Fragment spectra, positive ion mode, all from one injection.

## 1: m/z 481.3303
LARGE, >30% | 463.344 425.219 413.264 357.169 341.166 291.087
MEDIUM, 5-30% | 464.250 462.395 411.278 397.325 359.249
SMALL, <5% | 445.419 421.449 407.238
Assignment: Best ion formula, uncertain: C31H45O4+. This scan alone may not settle the call. Much of the strong signal is not assigned to this ion. RT = 13.1 min

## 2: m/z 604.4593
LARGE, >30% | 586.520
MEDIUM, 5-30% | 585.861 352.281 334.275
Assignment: Composition C33H66NO6S+; not identified further. This scan alone may not settle the call. Much of the strong signal is not assigned to this ion. RT = 13.0 min

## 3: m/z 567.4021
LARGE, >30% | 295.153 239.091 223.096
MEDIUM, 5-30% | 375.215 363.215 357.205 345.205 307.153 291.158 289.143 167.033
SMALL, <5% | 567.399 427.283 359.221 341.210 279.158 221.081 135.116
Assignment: Tentatively Furoadhyperforin B, CCC(C)C(=O)C12C(=O)C3=C(OC(C(C)(C)O)C3)C(CC=C(C)C)(CC(CC=C(C)C)C1(C)CCC=C(C)C)C2=O or a related isomer (C36H54O5, [M+H]+). Likely class: Prenol lipids. RT = 12.9 min.
Peak formulas, by exact mass: 167.033 = C8H7O4+ | 223.096 = C12H15O4+ | 239.091 = C12H15O5+ | 279.158 = C16H23O4+ | 289.143 = C17H21O4+ | 291.158 = C17H23O4+ | 295.153 = C16H23O5+ | 307.153 = C17H23O5+ | 345.205 = C21H29O4+ | 357.205 = C22H29O4+ | 363.215 = C21H31O5+ | 375.215 = C22H31O5+ loss of C14H24 | 567.399 = C36H55O5+ (precursor)

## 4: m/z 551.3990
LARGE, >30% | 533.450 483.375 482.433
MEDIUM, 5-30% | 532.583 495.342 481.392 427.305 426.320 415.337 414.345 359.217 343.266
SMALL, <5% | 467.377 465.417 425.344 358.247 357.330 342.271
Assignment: Best ion formula, uncertain: C36H53O4+. The selected precursor is its M+2 isotope peak. RT = 13.0 min

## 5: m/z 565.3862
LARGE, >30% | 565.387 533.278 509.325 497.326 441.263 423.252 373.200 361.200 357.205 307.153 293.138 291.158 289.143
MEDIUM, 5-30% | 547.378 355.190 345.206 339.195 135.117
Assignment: Likely formula C36H52O5 ([M+H]+, ion C36H53O5+). Likely class: Prenol lipids. RT = 13.0 min.
Peak formulas, by exact mass: 135.117 = C10H15+ | 289.143 = C17H21O4+ | 291.158 = C17H23O4+ | 293.138 = C16H21O5+ | 307.153 = C17H23O5+ | 339.195 = C22H27O3+ | 345.206 = C21H29O4+ | 355.190 = C22H27O4+ | 357.205 = C22H29O4+ | 361.200 = C21H29O5+ | 373.200 = C22H29O5+ loss of C14H24 | 423.252 = C27H35O4+ loss of C9H18O | 441.263 = C27H37O5+ loss of C9H16 | 497.326 = C31H45O5+ loss of C5H8 | 509.325 = C32H45O5+ loss of C4H8 | 547.378 = C36H51O4+ loss of H2O | 565.387 = C36H53O5+ (precursor)
Chance of each structure for C36H52O5 [M+H]+: CCC(C)C(=O)C12C(=O)C3=C(OC(C)(C)C4OC34)C(CC=C(C)C)(CC(CC=C(C)C)C1(C)CCC=C(C)C)C2=O (in silico) (10%) | CCC(C)C(=O)C12C(=O)C3(CC=C(C)CCC=C(C)C)CC(C(C4OC4(C)C)C(CC=C(C)C)(C3=O)C1=O)C2(C)C (4%) | something else (86%)

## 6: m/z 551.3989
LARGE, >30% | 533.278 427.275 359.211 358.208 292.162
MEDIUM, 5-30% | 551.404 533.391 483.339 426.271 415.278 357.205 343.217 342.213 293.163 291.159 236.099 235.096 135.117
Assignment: Best ion formula, uncertain: C36H53O4+. The selected precursor is its M+2 isotope peak. RT = 12.9 min

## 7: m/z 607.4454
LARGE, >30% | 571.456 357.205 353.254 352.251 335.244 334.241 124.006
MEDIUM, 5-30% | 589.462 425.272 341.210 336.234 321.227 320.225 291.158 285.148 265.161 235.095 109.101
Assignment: By mass alone: 109.101 C8H13+. No formula scored well. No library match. RT = 12.9 min

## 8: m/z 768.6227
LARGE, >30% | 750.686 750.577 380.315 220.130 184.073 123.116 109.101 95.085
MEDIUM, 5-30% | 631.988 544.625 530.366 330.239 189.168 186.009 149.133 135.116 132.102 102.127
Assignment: Tentatively the lipid PE O-40:2 (C45H88NO7P, [M+H-H2O]+). RT = 13.0 min

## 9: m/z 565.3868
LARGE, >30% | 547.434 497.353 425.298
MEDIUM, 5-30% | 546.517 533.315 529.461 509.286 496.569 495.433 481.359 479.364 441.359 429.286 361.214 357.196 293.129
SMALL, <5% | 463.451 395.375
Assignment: Best ion formula, uncertain: C36H53O5+. This scan alone may not settle the call. Much of the strong signal is not assigned to this ion. RT = 12.8 min

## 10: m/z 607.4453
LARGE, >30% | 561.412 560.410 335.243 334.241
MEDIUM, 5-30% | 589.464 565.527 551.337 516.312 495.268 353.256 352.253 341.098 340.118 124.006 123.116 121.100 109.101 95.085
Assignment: By mass alone: 123.116 C9H15+, 121.100 C9H13+, 109.101 C8H13+, 95.085 C7H11+. No formula scored well. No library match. RT = 13.1 min

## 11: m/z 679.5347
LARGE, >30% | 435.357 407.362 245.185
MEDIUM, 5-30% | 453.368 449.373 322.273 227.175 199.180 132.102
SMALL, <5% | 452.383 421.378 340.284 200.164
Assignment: Best ion formula, uncertain: C38H71N4O6+. RT = 13.0 min.
Peak formulas, by exact mass: 132.102 = C6H14NO2+ | 199.180 = C11H23N2O+ | 200.164 = C11H22NO2+ | 227.175 = C12H23N2O2+ | 245.185 = C12H25N2O3+ | 322.273 = C20H36NO2+ | 407.362 = C25H47N2O2+ | 421.378 = C26H49N2O2+ | 435.357 = C26H47N2O3+ | 449.373 = C27H49N2O3+ | 453.368 = C26H49N2O4+

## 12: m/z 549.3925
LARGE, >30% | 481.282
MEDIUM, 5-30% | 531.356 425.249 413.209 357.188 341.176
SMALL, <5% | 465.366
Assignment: Best ion formula, uncertain: C36H53O4+. This scan alone may not settle the call. Much of the strong signal is not assigned to this ion. RT = 13.0 min

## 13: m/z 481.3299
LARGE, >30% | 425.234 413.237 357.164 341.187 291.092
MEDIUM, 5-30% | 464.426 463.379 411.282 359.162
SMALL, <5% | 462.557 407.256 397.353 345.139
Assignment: Best ion formula, uncertain: C31H45O4+. This scan alone may not settle the call. Much of the strong signal is not assigned to this ion. RT = 12.9 min

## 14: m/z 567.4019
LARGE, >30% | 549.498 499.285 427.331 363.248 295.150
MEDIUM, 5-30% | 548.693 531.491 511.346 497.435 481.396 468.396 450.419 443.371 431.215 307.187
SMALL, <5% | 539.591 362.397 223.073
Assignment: Composition C36H55O5+; not identified further. This scan alone may not settle the call. Much of the strong signal is not assigned to this ion. RT = 13.1 min

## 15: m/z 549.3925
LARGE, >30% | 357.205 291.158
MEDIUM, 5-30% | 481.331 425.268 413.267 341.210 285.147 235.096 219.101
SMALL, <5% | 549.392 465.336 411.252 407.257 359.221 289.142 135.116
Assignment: Best ion formula, uncertain: C36H53O4+. Likely class: Prenol lipids. RT = 13.0 min.
Peak formulas, by exact mass: 135.116 = C10H15+ | 219.101 = C13H15O3+ | 235.096 = C13H15O4+ | 285.147 = C18H21O3+ | 289.142 = C17H21O4+ | 291.158 = C17H23O4+ | 341.210 = C22H29O3+ | 357.205 = C22H29O4+ loss of C14H24 | 411.252 = C26H35O4+ loss of C10H18 | 413.267 = C26H37O4+ loss of C10H16 | 425.268 = C27H37O4+ loss of C9H16 | 481.331 = C31H45O4+ loss of C5H8 | 549.392 = C36H53O4+ (precursor)

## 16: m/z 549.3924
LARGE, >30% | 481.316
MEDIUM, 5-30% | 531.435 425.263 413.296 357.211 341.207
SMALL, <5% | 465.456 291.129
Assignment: Best ion formula, uncertain: C36H53O4+. This scan alone may not settle the call. Much of the strong signal is not assigned to this ion. RT = 12.9 min

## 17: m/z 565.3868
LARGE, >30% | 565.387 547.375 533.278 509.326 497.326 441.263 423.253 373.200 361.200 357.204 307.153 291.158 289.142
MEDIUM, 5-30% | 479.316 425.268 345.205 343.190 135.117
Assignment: Likely formula C36H52O5 ([M+H]+, ion C36H53O5+). RT = 12.8 min.
Peak formulas, by exact mass: 135.117 = C10H15+ | 289.142 = C17H21O4+ | 291.158 = C17H23O4+ | 307.153 = C17H23O5+ | 343.190 = C21H27O4+ | 345.205 = C21H29O4+ | 357.204 = C22H29O4+ | 361.200 = C21H29O5+ | 373.200 = C22H29O5+ loss of C14H24 | 423.253 = C27H35O4+ loss of C9H18O | 425.268 = C27H37O4+ loss of C9H16O | 441.263 = C27H37O5+ loss of C9H16 | 479.316 = C31H43O4+ loss of C5H10O | 497.326 = C31H45O5+ loss of C5H8 | 509.326 = C32H45O5+ loss of C4H8 | 547.375 = C36H51O4+ loss of H2O | 565.387 = C36H53O5+ (precursor)
Chance of each structure for C36H52O5 [M+H]+: CCC(C)C(=O)C12C(=O)C3=C(OC(C)(C)C4OC34)C(CC=C(C)C)(CC(CC=C(C)C)C1(C)CCC=C(C)C)C2=O (in silico) (10%) | CCC(C)C(=O)C12C(=O)C3(CC=C(C)CCC=C(C)C)CC(C(C4OC4(C)C)C(CC=C(C)C)(C3=O)C1=O)C2(C)C (4%) | something else (86%)

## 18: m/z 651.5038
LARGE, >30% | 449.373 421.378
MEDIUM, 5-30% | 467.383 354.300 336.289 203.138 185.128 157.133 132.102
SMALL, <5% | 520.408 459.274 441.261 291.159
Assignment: By mass alone: 157.133 C8H17N2O+, 132.102 C6H14NO2+. No formula scored well. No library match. RT = 13.1 min

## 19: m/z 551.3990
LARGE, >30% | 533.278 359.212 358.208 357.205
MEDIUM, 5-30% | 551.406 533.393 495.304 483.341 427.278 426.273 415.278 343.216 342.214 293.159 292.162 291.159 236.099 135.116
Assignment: Best ion formula, uncertain: C36H53O4+. The selected precursor is its M+2 isotope peak. RT = 13.0 min

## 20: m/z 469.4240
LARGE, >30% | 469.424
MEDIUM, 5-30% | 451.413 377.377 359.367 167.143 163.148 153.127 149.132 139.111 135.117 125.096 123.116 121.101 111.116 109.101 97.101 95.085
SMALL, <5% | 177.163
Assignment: Tentatively the lipid MG 26:1 (C29H56O4, [M+H]+). RT = 13.0 min.
Peak formulas, by exact mass: 95.085 = C7H11+ | 97.101 = C7H13+ | 109.101 = C8H13+ | 111.116 = C8H15+ | 121.101 = C9H13+ | 123.116 = C9H15+ | 125.096 = C8H13O+ | 135.117 = C10H15+ | 139.111 = C9H15O+ | 149.132 = C11H17+ | 153.127 = C10H17O+ | 163.148 = C12H19+ | 167.143 = C11H19O+ | 177.163 = C13H21+ | 359.367 = C26H47+ loss of C3H10O4 | 377.377 = C26H49O+ loss of C3H8O3 | 451.413 = C29H55O3+ loss of H2O | 469.424 = C29H57O4+ (precursor)

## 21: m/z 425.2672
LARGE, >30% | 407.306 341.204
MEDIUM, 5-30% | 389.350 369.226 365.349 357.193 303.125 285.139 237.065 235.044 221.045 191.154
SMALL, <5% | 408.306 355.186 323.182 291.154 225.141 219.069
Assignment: Best ion formula, uncertain: C27H37O4+. This scan alone may not settle the call. Much of the strong signal is not assigned to this ion. RT = 12.9 min

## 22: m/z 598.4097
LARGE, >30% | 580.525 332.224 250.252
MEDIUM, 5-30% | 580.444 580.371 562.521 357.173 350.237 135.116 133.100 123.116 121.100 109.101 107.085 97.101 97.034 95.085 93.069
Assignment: By mass alone: 135.116 C10H15+, 133.100 C10H13+, 123.116 C9H15+, 109.101 C8H13+, 107.085 C8H11+, 97.101 C7H13+, 95.085 C7H11+, 93.069 C7H9+. No formula scored well. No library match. RT = 13.1 min

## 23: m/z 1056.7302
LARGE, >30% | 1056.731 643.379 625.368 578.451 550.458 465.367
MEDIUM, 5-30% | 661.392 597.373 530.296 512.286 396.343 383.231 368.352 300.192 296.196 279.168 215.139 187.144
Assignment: No formula scored well. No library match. RT = 13.1 min

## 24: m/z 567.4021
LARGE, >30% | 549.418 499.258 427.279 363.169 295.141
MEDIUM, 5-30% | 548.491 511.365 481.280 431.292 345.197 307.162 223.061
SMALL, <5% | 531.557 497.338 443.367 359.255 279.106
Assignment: Best ion formula, uncertain: C36H55O5+. This scan alone may not settle the call. Much of the strong signal is not assigned to this ion. RT = 12.9 min

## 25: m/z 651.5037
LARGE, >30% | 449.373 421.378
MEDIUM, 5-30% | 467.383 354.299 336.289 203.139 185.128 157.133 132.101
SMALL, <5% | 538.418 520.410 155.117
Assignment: By mass alone: 157.133 C8H17N2O+, 132.101 C6H14NO2+. No formula scored well. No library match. RT = 12.9 min

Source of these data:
Source given for the study: soil microbial community
Instrument: LTQ Orbitrap Velos Pro
Run details: treatment: rewetting with water to 19% gravimetric water; method: LC-MS/MS positive mode, reversed-phase lipidomics; material: arid grassland soil; time: 30 min after wet-up
Study: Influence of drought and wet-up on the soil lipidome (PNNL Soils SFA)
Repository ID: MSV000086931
